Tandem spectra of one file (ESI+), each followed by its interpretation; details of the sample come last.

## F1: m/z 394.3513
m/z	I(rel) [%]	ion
45.0344	100	C2H5O+
89.0598	97
107.0684	8
115.0743	20	C6H11O2+
133.0852	56
151.0981	49
151.1366	2
156.1667	13
195.1234	85	C8H19O5+
350.3034	51
Annotation: Ion formula probably C21H48NO5+. This spectrum alone may not be enough to confirm it. Elutes at 33 s.
Structure candidates for C21H44O5 [M+NH4]+, most likely first: 2-[2-[2-(2-tridecoxyethoxy)ethoxy]ethoxy]ethanol, CCCCCCCCCCCCCOCCOCCOCCOCCO, p=0.11; none of these, p=0.89

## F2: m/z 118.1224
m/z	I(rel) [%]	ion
44.0503	47	C2H6N+ (loss of C4H10O)
45.0338	12	C2H5O+ (loss of C4H11N)
46.0659	4	C2H8N+ (loss of C4H8O)
58.0656	81	C3H8N+ (loss of C3H8O)
59.0733	100
72.0804	41	C4H10N+ (loss of C2H6O)
74.0602	4
74.0973	10	C4H12N+ (loss of C2H4O)
100.1118	15	C6H14N+ (loss of H2O)
118.1212	9	precursor
Annotation: [M+H]+ of C6H15NO, probably N,N-Diethylethanolamine, CCN(CC)CCO. Likely class: Organonitrogen compounds. Elutes at 40 s.
Structure candidates for C6H15NO [M+H]+, most likely first: N,N-Diethylethanolamine, CCN(CC)CCO, p=0.80; none of these, p=0.20

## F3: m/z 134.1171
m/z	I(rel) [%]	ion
42.0344	5	C2H4N+ (loss of C4H12O2)
58.0647	13	C3H8N+ (loss of C3H8O2)
64.9266	17
72.0812	15	C4H10N+ (loss of C2H6O2)
77.0376	8
86.0964	100	C5H12N+ (loss of CH4O2)
88.0747	11	C4H10NO+ (loss of C2H6O)
107.0582	18
117.1123	4
Annotation: Ion C6H16NO2+, likely [M+H]+ of C6H15NO2; structure open. Elutes at 41 s.

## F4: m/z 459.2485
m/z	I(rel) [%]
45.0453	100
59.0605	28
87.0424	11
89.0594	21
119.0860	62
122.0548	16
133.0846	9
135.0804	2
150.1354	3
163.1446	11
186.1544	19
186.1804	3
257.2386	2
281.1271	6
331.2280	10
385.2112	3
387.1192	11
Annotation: Small ions: 119.0860 C9H11+, 89.0594 C4H9O2+, 59.0605 C2H7N2+. Elutes at 50 s.

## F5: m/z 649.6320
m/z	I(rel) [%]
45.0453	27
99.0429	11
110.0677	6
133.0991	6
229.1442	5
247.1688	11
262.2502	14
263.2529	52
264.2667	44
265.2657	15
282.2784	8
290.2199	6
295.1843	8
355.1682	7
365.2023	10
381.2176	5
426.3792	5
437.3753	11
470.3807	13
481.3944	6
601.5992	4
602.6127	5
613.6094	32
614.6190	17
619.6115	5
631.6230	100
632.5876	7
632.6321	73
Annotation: Precursor loses H2O to 631.6230, 2 H2O to 613.6094. Elutes at 58 s.

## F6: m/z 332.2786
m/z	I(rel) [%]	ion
43.0184	12	C2H3O+
43.0539	7	C3H7+
57.0700	15	C4H9+
59.0489	12	C3H7O+
69.0709	10
79.0549	13	C6H7+
81.0702	5	C6H9+
83.0862	31	C6H11+
85.1020	10	C6H13+
93.0672	8
94.0728	6
95.0860	60	C7H11+
97.0642	14	C6H9O+
107.0700	9	C4H11O3+
107.0861	43	C8H11+
109.1005	38	C8H13+
111.0820	7
119.0841	9
121.1005	19	C9H13+
125.0954	17	C8H13O+
135.1164	100	C10H15+
149.1307	20
151.1472	5	C11H19+
153.1271	45	C10H17O+
163.1489	7
167.1401	7
191.1792	39
209.1889	13
Annotation: Ion C18H38NO4+, likely [M+NH4]+ of C18H34O4; structure open. Elutes at 60 s.
Structure candidates for C18H34O4 [M+NH4]+, most likely first: CC(C)CC(C)(C#CC(C)(CC(C)C)OCCO)OCCO, p=0.15; none of these, p=0.85

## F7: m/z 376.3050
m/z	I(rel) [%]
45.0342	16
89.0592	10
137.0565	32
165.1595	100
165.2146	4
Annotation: Small ions: 89.0592 C4H9O2+, 45.0342 C2H5O+. Elutes at 62 s.

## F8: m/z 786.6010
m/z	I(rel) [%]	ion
184.0725	100	C5H15NO4P+
185.0756	6
786.6020	51	precursor
Annotation: Ion formula probably C44H85NO8P+. Likely class: Glycerophospholipids. Elutes at 70 s.

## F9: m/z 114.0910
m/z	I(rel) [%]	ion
41.0391	37	C3H5+ (loss of C3H7NO)
43.0181	4	C2H3O+ (loss of C4H9N)
43.0549	44	C3H7+ (loss of C3H5NO)
43.9677	5
44.0140	67	CH2NO+ (loss of C5H10)
44.0512	2
46.0284	2
53.0374	3	C4H5+ (loss of C2H7NO)
55.0183	10	C3H3O+ (loss of C3H9N)
55.0545	31	C4H7+ (loss of C2H5NO)
67.0546	10	C5H7+ (loss of CH5NO)
68.0495	9	C4H6N+ (loss of C2H6O)
69.0103	3
69.0701	38	C5H9+ (loss of CH3NO)
70.0648	4	C4H8N+ (loss of C2H4O)
71.0487	3	C4H7O+ (loss of C2H5N)
71.0836	2
72.0435	7	C3H6NO+ (loss of C3H6)
72.0814	9	C4H10N+ (loss of C2H2O)
77.0386	8
79.0542	55	C6H7+ (loss of H2O + NH3)
81.0577	5
85.0526	3
86.0584	3
86.0947	4
96.0800	25	C6H10N+ (loss of H2O)
97.0645	18	C6H9O+ (loss of NH3)
114.0909	100	precursor
Annotation: [M+H]+ of C6H11NO, probably Caprolactam, OC1=NCCCCC1. Likely class: Lactams. Elutes at 75 s.
Structure candidates for C6H11NO [M+H]+, most likely first: Caprolactam, OC1=NCCCCC1, p=0.75; Cyclohexanone oxime, ON=C1CCCCC1, p=0.03; none of these, p=0.22

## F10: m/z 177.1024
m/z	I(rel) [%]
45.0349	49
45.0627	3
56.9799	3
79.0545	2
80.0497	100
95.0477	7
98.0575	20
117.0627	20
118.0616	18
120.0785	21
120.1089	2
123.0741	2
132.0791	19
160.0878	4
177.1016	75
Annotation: The ion is C10H13N2O+. A better scan would help confirm this. Elutes at 82 s.

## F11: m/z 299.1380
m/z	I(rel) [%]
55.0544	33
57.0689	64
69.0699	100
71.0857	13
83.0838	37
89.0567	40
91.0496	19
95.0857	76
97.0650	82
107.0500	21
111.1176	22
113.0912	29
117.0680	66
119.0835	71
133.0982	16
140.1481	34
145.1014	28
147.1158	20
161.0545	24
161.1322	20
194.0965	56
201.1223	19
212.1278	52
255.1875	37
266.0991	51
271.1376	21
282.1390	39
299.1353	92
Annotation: Ion formula probably C17H19N2O3+. Elutes at 87 s.

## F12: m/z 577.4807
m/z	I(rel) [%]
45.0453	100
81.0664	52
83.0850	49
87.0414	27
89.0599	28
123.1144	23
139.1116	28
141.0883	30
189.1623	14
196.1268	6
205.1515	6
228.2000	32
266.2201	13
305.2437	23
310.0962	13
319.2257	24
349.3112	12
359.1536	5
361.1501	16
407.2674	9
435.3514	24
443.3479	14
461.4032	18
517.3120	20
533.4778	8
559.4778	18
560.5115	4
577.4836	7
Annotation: Small ions: 89.0599 C4H9O2+, 83.0850 C6H11+. Elutes at 89 s.

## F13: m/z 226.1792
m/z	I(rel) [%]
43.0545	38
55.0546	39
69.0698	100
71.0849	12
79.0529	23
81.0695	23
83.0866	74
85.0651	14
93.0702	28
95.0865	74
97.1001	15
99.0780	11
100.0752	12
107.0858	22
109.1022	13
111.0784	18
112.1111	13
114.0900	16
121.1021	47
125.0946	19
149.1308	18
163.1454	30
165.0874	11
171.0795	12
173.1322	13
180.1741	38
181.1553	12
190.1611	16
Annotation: Ion formula probably C13H24NO2+. A better scan would help confirm this. Elutes at 90 s.

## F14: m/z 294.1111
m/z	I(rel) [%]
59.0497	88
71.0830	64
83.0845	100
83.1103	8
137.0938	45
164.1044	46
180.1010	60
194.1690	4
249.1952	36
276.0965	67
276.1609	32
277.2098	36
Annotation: The ion is C18H16NO3+. A better scan would help confirm this. Elutes at 91 s.

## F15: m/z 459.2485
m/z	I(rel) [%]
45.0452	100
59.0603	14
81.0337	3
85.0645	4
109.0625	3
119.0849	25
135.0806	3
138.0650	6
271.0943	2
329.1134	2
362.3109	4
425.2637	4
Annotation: Small ions: 119.0849 C9H11+, 59.0603 C2H7N2+. Elutes at 93 s.

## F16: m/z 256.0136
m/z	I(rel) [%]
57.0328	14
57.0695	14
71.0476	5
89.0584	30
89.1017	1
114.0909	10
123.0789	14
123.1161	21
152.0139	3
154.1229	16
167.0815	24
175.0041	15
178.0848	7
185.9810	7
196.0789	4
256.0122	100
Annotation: Not annotated. Elutes at 96 s.

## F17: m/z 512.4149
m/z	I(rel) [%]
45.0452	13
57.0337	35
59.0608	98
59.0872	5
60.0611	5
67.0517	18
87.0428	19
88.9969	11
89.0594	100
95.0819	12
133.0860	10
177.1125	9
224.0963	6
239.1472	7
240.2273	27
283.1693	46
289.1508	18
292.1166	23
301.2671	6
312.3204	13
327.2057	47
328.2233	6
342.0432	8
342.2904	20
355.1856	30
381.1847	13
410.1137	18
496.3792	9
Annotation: Ion C26H58NO8+, likely [M+NH4]+ of C26H54O8; structure open. Some main peaks are unassigned, so the spectrum may be mixed. Elutes at 99 s.

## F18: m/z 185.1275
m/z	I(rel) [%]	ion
43.0158	12
69.0679	21
98.0591	24	C5H8NO+ (loss of C4H9NO)
100.0756	3
121.0986	17
126.0028	7
126.0905	100	C7H12NO+ (loss of C2H5NO)
143.1144	7
167.1041	8
168.0555	6
170.0751	26
Annotation: Tentatively N-[3-(2-oxopyrrolidin-1-yl)propyl]acetamide, CC(=O)NCCCN1CCCC1=O (C9H16N2O2, [M+H]+). Elutes at 101 s.
Structure candidates for C9H16N2O2 [M+H]+, most likely first: N-[3-(2-oxopyrrolidin-1-yl)propyl]acetamide, CC(=O)NCCCN1CCCC1=O, p=0.60; none of these, p=0.40

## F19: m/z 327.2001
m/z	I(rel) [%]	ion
45.0343	100	C2H5O+
89.0599	61	C4H9O2+
97.0626	3
98.9815	4
131.0718	7
133.0849	35	C6H13O3+
159.0810	3
177.1105	3
204.1394	2
231.1712	2
238.1515	2
264.1672	4
Annotation: Likely heptaethylene glycol, OCCOCCOCCOCCOCCOCCOCCO or a close isomer (C14H30O8, [M+H]+). Likely class: Organooxygen compounds. Elutes at 116 s.
Structure candidates for C14H30O8 [M+H]+, most likely first: heptaethylene glycol, OCCOCCOCCOCCOCCOCCOCCO, p=0.46; none of these, p=0.54

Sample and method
Species: Homo sapiens
Instrument: 6545 Q-TOF LC/MS
Title: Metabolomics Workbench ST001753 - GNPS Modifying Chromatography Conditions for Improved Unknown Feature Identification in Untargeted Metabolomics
